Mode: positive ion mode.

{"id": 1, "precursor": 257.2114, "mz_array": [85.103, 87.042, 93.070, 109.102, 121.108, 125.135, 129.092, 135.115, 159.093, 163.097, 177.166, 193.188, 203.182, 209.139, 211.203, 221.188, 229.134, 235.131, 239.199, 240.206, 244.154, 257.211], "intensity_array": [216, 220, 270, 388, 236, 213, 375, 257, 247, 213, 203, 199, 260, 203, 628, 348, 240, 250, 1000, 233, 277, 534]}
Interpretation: The ion is C15H29O3+. RT = 316 s

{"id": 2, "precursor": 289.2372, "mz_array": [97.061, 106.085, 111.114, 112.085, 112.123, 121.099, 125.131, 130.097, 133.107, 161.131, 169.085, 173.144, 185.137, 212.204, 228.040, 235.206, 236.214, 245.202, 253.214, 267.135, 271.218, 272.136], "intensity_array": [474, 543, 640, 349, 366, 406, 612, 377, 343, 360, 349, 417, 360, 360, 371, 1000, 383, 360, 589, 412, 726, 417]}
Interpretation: Best ion formula, uncertain: C16H33O4+. RT = 315 s

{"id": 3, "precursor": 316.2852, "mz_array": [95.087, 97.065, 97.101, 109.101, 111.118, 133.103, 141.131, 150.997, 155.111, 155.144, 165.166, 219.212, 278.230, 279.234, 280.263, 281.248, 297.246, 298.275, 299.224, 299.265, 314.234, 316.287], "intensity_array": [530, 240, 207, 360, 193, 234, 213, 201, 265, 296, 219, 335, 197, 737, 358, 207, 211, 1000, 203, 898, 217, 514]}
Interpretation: Neutral losses: H2O to 298.275, H2O + NH3 to 281.248, 2 H2O to 280.263. Fragments with one fitting formula: 111.118 C8H15+, 109.101 C8H13+, 97.101 C7H13+, 97.065 C6H9O+. Formula: undetermined. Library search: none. RT = 327 s

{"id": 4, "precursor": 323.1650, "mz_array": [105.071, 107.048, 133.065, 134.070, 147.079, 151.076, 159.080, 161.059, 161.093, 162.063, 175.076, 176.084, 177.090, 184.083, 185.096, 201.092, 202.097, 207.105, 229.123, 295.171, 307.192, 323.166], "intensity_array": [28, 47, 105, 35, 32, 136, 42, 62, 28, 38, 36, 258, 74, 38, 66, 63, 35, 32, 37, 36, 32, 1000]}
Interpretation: The ion is C21H23O3+. RT = 336 s

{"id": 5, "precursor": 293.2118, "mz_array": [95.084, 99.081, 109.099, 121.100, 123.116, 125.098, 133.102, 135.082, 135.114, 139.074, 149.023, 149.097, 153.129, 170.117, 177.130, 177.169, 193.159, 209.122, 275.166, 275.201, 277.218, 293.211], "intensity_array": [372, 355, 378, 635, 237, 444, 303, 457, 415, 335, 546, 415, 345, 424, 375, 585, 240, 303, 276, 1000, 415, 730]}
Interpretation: The ion is C18H29O3+. RT = 316 s

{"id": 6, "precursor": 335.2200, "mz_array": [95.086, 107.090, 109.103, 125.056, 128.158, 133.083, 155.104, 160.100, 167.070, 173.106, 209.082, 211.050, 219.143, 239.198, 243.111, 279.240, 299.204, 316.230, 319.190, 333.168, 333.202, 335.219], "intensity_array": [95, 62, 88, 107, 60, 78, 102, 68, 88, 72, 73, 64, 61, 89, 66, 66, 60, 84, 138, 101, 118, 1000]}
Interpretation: Best ion formula, uncertain: C18H32NaO4+. RT = 313 s

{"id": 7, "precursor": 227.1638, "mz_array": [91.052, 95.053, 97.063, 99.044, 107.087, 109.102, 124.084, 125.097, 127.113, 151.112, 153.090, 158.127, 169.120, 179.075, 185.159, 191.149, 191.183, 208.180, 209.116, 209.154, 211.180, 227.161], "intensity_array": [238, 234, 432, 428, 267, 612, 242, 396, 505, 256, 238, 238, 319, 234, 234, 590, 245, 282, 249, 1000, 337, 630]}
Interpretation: Neutral losses: H2O to 209.154. Fragments with one fitting formula: 151.112 C10H15O+, 99.044 C5H7O2+. Formula: undetermined. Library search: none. RT = 322 s

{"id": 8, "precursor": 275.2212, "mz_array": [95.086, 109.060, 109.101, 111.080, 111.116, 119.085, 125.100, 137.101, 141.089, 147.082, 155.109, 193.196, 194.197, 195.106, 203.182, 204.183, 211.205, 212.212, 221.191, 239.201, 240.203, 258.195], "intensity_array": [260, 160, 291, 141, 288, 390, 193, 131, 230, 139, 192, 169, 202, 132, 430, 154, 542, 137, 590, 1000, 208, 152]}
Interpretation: Best ion formula, uncertain: C15H31O4+. RT = 317 s.
Assigned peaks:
- 239.201 C15H27O2+ (2 H2O lost)
- 221.191 C15H25O+ (3 H2O lost)
- 211.205 C14H27O+ (CH2O2 + H2O lost)
- 193.196 C14H25+ (CH6O4 lost)
- 119.085 C9H11+
- 111.116 C8H15+
- 111.080 C7H11O+
- 109.101 C8H13+
- 95.086 C7H11+

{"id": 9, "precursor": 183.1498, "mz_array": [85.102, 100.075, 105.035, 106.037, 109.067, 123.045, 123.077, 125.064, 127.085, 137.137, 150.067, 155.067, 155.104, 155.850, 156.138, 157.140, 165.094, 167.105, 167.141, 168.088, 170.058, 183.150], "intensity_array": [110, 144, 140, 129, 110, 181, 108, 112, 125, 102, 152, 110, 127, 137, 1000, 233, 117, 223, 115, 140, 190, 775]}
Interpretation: Best ion formula, uncertain: C10H19N2O+. RT = 338 s

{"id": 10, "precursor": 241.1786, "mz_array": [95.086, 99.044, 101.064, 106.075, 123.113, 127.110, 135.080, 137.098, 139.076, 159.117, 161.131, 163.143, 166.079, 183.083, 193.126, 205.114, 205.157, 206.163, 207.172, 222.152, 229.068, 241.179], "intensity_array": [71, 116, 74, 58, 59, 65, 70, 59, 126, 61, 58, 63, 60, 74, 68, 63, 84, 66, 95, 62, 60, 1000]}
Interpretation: Best ion formula, uncertain: C12H26NaO3+. This scan alone may not settle the call. RT = 321 s

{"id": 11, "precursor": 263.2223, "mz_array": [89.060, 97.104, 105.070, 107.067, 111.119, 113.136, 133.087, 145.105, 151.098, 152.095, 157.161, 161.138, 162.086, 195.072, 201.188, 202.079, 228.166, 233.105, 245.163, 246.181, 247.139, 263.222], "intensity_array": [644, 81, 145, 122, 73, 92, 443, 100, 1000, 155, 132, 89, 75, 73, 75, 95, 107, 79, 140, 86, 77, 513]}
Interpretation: Best ion formula, uncertain: C14H31O4+. This scan alone may not settle the call. RT = 327 s

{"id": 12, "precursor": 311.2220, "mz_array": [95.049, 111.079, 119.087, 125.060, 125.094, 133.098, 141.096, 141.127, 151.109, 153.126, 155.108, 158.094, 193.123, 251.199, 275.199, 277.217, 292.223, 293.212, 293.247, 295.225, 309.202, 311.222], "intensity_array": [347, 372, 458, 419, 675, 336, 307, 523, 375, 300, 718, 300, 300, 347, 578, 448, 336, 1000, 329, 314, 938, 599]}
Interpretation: C18H31O4+; most likely C18H30O4 as [M+H]+. No structure assigned. Much of the strong signal is not assigned to this ion. RT = 320 s

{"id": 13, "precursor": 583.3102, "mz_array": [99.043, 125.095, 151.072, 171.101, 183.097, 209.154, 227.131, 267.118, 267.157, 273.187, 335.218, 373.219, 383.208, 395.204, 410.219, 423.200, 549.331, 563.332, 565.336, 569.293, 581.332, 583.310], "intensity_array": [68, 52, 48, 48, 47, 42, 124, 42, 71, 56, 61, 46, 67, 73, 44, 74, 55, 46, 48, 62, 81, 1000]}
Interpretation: Best ion formula, uncertain: C28H48NaO11+. Another ion of the same compound would help confirm this. RT = 319 s.
Assigned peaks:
- 583.310 precursor
- 569.293 C27H46NaO11+ (CH2 lost)
- 423.200 C20H32NaO8+
- 383.208 C20H31O7+
- 373.219 C17H34NaO7+
- 335.218 C18H32NaO4+
- 267.157 C13H24NaO4+
- 267.118 C21H15+
- 209.154 C13H21O2+
- 171.101 C9H15O3+
- 151.072 C7H12NaO2+
- 99.043 C3H8NaO2+

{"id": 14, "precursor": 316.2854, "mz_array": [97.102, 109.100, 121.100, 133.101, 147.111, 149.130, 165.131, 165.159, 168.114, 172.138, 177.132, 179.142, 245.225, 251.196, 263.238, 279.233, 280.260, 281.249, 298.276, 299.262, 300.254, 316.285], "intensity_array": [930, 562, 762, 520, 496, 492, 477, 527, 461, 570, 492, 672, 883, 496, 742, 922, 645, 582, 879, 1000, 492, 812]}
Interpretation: The ion is C18H38NO3+. RT = 322 s

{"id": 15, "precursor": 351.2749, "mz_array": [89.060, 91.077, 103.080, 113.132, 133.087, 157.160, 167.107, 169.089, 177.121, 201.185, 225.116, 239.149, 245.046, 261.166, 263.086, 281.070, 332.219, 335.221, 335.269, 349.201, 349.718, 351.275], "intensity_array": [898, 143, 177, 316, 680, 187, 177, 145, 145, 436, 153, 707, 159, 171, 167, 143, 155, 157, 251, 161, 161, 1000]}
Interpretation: C18H39O6+; most likely C18H38O6 as [M+H]+. No structure assigned. RT = 333 s

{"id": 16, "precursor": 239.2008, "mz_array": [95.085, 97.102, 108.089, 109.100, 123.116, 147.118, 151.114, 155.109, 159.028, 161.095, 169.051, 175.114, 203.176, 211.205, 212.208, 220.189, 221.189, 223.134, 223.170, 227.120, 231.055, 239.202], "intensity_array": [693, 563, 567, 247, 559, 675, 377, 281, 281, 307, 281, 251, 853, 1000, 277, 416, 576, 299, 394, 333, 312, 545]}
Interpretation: The ion is C15H27O2+. Much of the strong signal is not assigned to this ion. RT = 316 s

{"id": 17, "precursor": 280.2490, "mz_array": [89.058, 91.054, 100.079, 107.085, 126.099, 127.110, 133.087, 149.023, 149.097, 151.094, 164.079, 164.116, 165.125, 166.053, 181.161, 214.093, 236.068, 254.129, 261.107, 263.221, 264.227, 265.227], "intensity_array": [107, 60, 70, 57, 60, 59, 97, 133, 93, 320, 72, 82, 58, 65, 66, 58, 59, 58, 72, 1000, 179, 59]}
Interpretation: Best ion formula, uncertain: C14H34NO4+. This scan alone may not settle the call. RT = 327 s.
Assigned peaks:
- 263.221 C14H31O4+ (NH3 lost)
- 107.085 C8H11+
- 91.054 C7H7+

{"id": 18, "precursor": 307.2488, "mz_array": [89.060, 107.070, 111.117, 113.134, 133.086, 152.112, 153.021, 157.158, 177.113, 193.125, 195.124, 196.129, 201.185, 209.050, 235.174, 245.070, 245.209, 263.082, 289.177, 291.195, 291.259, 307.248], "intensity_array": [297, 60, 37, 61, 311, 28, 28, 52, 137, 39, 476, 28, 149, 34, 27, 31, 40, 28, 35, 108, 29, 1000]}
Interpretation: [M+H]+ of C16H34O5; best candidate, uncertain: CCCCCCCCOCCOCCOCCOCCO. RT = 330 s.
Structure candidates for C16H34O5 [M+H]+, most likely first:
- CCCCCCCCOCCOCCOCCOCCO, p=0.55
- something else, p=0.45
Assigned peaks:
- 307.248 precursor
- 201.185 C12H25O2+
- 195.124 C8H19O5+
- 177.113 C8H17O4+
- 157.158 C10H21O+
- 133.086 C6H13O3+
- 111.117 C8H15+
- 107.070 C4H11O3+
- 89.060 C4H9O2+

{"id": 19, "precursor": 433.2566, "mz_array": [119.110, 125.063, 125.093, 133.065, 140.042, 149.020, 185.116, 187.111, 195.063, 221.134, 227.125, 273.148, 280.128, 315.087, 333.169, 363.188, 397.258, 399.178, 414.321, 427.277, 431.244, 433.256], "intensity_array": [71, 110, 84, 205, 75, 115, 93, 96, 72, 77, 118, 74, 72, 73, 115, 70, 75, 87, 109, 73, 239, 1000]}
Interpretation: Formula: undetermined. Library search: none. RT = 321 s

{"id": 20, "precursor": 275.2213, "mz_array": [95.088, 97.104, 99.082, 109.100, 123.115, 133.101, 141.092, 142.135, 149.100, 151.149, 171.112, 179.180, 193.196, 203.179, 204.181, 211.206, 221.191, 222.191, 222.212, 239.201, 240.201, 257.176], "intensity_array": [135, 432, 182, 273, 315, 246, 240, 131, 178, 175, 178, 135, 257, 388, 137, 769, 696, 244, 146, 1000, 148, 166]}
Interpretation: The ion is C15H31O4+. RT = 319 s

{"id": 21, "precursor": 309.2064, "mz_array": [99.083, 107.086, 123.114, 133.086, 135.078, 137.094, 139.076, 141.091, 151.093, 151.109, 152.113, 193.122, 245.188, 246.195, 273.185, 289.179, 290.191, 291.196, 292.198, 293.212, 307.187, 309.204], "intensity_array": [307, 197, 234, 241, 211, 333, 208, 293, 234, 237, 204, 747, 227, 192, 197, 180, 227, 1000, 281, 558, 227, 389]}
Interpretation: The ion is C18H29O4+. RT = 338 s

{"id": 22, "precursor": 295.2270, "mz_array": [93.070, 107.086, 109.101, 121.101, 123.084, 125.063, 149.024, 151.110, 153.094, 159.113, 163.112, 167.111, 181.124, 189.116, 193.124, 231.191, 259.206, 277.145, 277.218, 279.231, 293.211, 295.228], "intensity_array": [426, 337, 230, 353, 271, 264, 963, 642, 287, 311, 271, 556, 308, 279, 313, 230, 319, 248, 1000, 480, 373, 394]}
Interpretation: The ion is C18H31O3+. RT = 328 s

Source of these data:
Listed for the study as a whole: Homo sapiens, environmental samples
Instrument: maXis
Preparation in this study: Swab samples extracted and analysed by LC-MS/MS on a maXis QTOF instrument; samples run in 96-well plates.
Material: house wall surface
Project: Amazon skin and environmental samples
